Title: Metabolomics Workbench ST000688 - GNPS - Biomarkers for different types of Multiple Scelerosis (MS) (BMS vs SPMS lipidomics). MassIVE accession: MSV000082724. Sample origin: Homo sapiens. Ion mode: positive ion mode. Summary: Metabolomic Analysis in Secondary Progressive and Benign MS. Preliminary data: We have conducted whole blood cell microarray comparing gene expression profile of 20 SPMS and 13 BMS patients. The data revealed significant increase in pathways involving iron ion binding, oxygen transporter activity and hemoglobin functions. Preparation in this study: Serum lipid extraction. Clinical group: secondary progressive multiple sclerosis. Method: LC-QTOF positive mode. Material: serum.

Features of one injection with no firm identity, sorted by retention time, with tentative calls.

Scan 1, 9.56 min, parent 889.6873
565.4839   21 = C35H65O5+ | 577.5170   91 | 578.5219   142 | 589.4831   26 | 590.4843   40 | 591.4982   19 | 615.4991   30 | 616.5005   79 | 872.7412   76 | 889.6887   999 = precursor
Call: Ion formula probably C55H94NaO7+.

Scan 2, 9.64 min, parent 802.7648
184.0725   259 = C9H12O4+• | 264.2673   187 = C18H34N+ | 502.4968   159 = C34H64NO+ | 509.4570   179 = C32H61O4+ | 522.5222   222 = C34H68NO2+ | 535.4700   216 = C34H63O4+ | 601.5220   115 | 784.7517   999 = C52H98NO3+ (H2O lost) | 785.6606   151 | 802.7615   782 = precursor
Call: C52H100NO4+; most likely C52H99NO4 as [M+H]+. No structure assigned.
Chance of each structure for C52H99NO4 [M+H]+: CCCCCCCCC=CCCCCCCCC(=O)OCC(NC(=O)CCCCCCCCCCCCCCC)C(O)C=CCCCCCCCCCCCCC: 52%; CCCCCCCCC=CCCCCCCCC(=O)NC(COC(=O)CCCCCCCCCCCCCCC)C(O)C=CCCCCCCCCCCCCC: 16%; other: 32%

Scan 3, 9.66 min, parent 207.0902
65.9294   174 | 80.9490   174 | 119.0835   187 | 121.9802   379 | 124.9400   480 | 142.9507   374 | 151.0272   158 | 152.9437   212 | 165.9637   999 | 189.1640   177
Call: Likely calcium adduct ion: CaC8H18NONa+.

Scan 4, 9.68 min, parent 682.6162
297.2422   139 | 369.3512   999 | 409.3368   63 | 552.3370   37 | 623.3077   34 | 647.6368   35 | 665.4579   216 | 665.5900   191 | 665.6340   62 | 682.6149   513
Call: Mass differences fit NH3 to 665.5900. Ranked ion formulas (unconfirmed): C45H80NO3+ 0.42; C42H84NO3S+ 0.10. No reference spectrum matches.

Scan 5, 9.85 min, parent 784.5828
184.0731   194 = C5H15NO4P+ | 185.0746   9 | 725.5024   8 | 771.6371   8 | 784.5826   999 = precursor
Call: C44H83NO8P+; most likely C44H82NO8P as [M+H]+. No structure assigned. Class: Glycerophospholipids.

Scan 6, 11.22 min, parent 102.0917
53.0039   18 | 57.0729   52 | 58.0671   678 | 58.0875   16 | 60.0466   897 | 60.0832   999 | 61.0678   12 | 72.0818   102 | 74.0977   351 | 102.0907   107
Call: Ion formula probably C5H12NO+. Some main peaks are unassigned, so the spectrum may be mixed.

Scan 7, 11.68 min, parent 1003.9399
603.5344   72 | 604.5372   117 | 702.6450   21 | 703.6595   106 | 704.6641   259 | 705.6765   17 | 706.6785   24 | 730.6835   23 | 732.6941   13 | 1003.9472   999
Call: Ion formula probably C64H124NO6+.

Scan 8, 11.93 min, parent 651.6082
149.1308   13 | 161.1322   15 = C12H17+ | 201.1636   20 = C15H21+ | 203.1805   10 | 257.2232   9 | 367.3363   25 = C27H43+ | 487.4475   9 = C33H59O2+ | 569.5312   10 = C39H69O2+ (C6H10 lost) | 591.3748   19 | 651.6075   999 = precursor
Call: Ion formula probably C45H79O2+. Class: Steroids and steroid derivatives.
Chance of each structure for C45H78O2 [M+H]+: CCCCCCCCCCCCCCCCCC(=O)OC1CCC2(C)C(=CCC3C2CCC2(C)C(C(C)CCC=C(C)C)CCC32)C1: 44%; CC(C)CCCC(C)C1CCC2C3CC=C4CC(CCCCCCCCC=CCCCCCCCC(=O)O)CCC4(C)C3CCC12C: 3%; CCCCCCCCC=CCCCCCCCC(=O)OCC(C)CCCC(C)C1CCC2C3CC=C4CCCCC4(C)C3CCC12C (in silico): 3%; other: 50%

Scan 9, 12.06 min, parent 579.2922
301.1401   999 = C16H22NaO4+ | 579.2940   104 = precursor
Call: Ion formula probably C32H44NaO8+. A better scan would help confirm this.
